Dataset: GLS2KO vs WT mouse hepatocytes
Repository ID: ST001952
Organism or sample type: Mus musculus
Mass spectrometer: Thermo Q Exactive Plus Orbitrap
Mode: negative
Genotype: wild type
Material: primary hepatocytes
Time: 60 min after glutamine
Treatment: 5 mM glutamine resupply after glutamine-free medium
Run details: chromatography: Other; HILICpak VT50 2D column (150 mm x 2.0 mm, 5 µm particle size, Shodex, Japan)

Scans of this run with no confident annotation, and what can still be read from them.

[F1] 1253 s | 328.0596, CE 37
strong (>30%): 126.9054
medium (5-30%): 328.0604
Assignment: Reads as inorganic or metal-containing ion. Confidence 0.80. The spectrum may be mixed.

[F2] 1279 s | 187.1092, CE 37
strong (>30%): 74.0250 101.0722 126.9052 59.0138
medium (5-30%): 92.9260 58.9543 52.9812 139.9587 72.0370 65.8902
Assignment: C8H15N2O3-; most likely C8H16N2O3 as [M-H]-. No structure assigned. A better scan would help confirm this. Confidence 0.87.
Fragment ions: 59.0138 C2H3O2- (loss of C6H12N2O); 74.0250 C2H4NO2- (loss of C6H11NO); 101.0722 C4H9N2O- (loss of C4H6O2)

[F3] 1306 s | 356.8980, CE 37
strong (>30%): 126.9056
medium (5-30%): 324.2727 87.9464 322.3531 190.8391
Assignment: Reads as inorganic or metal-containing ion. Confidence 0.65.

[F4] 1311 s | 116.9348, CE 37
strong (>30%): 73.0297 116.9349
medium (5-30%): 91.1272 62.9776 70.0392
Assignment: Ion formula probably C3H2Br-. Some main peaks are unassigned, so the spectrum may be mixed. The spectrum may be mixed.

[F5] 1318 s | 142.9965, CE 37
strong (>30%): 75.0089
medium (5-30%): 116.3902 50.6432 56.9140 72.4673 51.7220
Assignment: Ion formula probably C3H4NaO5-. This ion alone may not settle the call. Confidence 0.73.
Fragment ions: 75.0089 C2H3O3- (loss of CHNaO2)

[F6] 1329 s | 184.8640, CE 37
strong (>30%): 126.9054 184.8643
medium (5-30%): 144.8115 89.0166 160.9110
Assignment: Reads as inorganic or metal-containing ion. Confidence 0.65.

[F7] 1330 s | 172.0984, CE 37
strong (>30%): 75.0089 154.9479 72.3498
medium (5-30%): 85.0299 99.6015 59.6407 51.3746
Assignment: C8H14NO3-; most likely C8H15NO3 as [M-H]-. No structure assigned. Some main peaks are unassigned, so the spectrum may be mixed.

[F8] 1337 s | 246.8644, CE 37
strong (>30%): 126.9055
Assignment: Reads as inorganic or metal-containing ion. Confidence 0.65.

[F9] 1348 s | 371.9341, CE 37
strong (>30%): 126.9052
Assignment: Reads as inorganic or metal-containing ion. Confidence 0.65.

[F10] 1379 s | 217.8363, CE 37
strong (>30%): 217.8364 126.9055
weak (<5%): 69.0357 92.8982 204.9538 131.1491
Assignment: Reads as inorganic or metal-containing ion. Confidence 0.65.

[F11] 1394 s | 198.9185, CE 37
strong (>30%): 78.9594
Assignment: Reads as inorganic or metal-containing ion. Confidence 0.65.

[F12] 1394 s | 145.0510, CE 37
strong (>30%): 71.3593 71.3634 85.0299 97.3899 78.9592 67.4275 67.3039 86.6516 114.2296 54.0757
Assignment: The ion is C6H9O4-. Some main peaks are unassigned, so the spectrum may be mixed.

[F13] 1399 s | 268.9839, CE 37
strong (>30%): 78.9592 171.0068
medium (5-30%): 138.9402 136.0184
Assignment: Ion formula probably C3H11O10P2-. Confidence 0.72.
Fragment ions: 78.9592 O3P- (loss of C3H11O7P); 171.0068 C3H8O6P- (loss of H3PO4)

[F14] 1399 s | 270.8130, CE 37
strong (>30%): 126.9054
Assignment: Reads as inorganic or metal-containing ion. Confidence 0.65.

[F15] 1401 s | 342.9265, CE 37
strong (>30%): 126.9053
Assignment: Reads as inorganic or metal-containing ion. Confidence 0.65.

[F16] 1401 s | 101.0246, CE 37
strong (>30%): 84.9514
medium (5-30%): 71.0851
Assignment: C4H5O3-; most likely C4H6O3 as [M-H]-. No structure assigned. The spectrum may be mixed.

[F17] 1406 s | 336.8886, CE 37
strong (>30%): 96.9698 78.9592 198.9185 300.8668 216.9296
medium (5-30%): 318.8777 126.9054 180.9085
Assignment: Reads as inorganic or metal-containing ion. Confidence 0.80.

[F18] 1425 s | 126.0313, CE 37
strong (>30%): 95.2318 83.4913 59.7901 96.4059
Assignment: Ion formula probably C4H4N3O2-. This ion alone may not settle the call. Some main peaks are unassigned, so the spectrum may be mixed.

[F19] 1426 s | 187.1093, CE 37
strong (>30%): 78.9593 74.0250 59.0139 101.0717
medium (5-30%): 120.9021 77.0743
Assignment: Ion formula probably C8H15N2O3-. Some main peaks are unassigned, so the spectrum may be mixed.

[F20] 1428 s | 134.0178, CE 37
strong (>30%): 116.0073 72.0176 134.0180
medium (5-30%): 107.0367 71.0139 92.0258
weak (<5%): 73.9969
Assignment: The ion is C4H5O5-. The selected precursor is its M+1 isotope peak.

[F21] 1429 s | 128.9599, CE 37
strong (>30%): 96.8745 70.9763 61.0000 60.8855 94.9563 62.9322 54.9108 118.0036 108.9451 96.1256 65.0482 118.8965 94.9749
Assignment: Reads as inorganic or metal-containing ion. Confidence 0.65.

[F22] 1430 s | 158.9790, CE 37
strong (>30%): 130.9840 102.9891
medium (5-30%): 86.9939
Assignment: Probably not a sample metabolite as such: magnesium adduct ion, MgC3H3O6-. Confidence 0.86.
